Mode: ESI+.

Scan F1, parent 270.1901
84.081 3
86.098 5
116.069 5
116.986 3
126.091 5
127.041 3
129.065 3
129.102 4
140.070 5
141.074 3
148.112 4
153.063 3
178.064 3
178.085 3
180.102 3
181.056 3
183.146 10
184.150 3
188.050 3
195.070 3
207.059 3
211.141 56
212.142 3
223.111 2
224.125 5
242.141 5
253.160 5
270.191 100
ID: Likely formula C12H23N5O2 ([M+H]+, ion C12H24N5O2+). Class: Carboxylic acids and derivatives. This scan alone may not settle the call. Retention 1.9 min.
Possible structures for C12H23N5O2 [M+H]+ (probability): 40% cyclo(L-Leu-Arg), CC(C)CC1NC(=O)C(CCCNC(=N)N)NC1=O; 7% CCC(C)C1NC(=O)C(CCCNC(=N)N)NC1=O (in silico); 53% something else
Peak formulas, by exact mass: 84.081 C5H10N+; 86.098 C5H12N+; 116.069 C5H10NO2+; 126.091 C7H12NO+; 129.065 C5H9N2O2+; 129.102 C6H13N2O+; 140.070 C7H10NO2+; 148.112 C10H14N+; 180.102 C10H14NO2+ (C2H10N4 lost); 270.191 C12H24N5O2+ (precursor)

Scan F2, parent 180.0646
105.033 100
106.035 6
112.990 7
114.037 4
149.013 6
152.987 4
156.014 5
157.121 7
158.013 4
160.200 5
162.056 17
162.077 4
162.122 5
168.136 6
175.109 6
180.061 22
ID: Best ion formula, uncertain: C9H10NO3+. Another ion of the same compound would help confirm this. Retention 2.3 min.
Peak formulas, by exact mass: 105.033 C7H5O+ (C2H5NO2 lost)

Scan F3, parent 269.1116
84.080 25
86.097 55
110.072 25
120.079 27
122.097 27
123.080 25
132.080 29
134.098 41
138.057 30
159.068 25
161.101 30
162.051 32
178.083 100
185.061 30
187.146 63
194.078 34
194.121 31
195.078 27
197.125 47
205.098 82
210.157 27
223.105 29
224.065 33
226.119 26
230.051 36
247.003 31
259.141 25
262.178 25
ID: Precursor loses CH2O2 to 223.105. Low-mass fragments fit 86.097 C5H12N+, 84.080 C5H10N+. Retention 2.3 min.

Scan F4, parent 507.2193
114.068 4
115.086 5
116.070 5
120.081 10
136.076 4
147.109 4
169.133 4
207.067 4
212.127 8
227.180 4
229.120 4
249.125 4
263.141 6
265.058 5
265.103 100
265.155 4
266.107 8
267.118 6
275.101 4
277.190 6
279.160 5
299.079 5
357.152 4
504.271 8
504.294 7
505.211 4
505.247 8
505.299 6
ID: Low-mass fragments fit 120.081 C8H10N+, 116.070 C5H10NO2+. Retention 2.9 min.

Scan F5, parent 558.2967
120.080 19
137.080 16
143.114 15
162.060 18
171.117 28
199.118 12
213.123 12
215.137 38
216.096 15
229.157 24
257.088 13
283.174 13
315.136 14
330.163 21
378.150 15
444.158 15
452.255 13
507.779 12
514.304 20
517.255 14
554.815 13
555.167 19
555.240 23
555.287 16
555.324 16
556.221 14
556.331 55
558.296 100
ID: Precursor loses CO2 to 514.304. Low-mass fragments fit 171.117 C13H15+, 120.080 C8H10N+. Retention 3.0 min.

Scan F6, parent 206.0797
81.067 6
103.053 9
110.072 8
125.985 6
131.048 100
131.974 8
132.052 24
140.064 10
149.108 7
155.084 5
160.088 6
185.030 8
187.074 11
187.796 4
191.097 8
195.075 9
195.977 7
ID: Formula candidates: C11H12NO3+ 0.72. If right, neutral C11H11NO3, [M+H]+. Under C11H12NO3+: main product ions: 131.048 C9H7O+, 103.053 C8H7+. Precursor loses C2H5NO2 to 131.048. Retention 3.2 min.

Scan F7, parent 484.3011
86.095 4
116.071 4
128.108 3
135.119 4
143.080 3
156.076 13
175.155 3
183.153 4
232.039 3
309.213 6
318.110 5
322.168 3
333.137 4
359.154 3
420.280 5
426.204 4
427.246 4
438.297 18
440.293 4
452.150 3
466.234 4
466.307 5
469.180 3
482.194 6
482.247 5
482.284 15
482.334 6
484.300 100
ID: Precursor loses CH2O2 to 438.297. Low-mass fragments fit 116.071 C5H10NO2+, 86.095 C5H12N+. Retention 3.7 min.

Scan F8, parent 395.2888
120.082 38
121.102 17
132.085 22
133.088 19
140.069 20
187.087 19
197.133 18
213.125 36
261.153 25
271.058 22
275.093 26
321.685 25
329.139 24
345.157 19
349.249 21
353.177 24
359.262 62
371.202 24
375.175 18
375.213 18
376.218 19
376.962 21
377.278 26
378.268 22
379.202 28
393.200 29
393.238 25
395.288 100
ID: Best ion formula, uncertain: C22H39N2O4+. This scan alone may not settle the call. Much of the strong signal is not assigned to this ion. Retention 3.8 min.

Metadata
Species: Mus musculus
Instrument: maXis
This injection: time: 2 months; method: reverse phase C18, ESI positive, maXis Impact HD; material: feces; treatment: normal chow diet; strain: C57Bl/6; antibiotics: none; extract: ethanol-water (9:1)
Title: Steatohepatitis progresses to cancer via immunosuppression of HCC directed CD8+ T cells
